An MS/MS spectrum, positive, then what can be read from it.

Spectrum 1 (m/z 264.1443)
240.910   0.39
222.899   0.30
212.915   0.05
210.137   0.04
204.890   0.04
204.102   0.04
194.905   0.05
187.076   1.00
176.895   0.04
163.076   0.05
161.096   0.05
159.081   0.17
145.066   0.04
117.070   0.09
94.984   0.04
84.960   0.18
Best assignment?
The ion is C11H22NO6+. This scan alone may not settle the call. Much of the strong signal is not assigned to this ion. Eluted at 108 s.

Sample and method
Source given for the study: environmental samples
MS platform: Q Exactive
Sample metadata: setting: coral reef, Moorea; material: reef seawater dissolved organic matter (PPL extract); extract: solid-phase extraction (PPL)
Data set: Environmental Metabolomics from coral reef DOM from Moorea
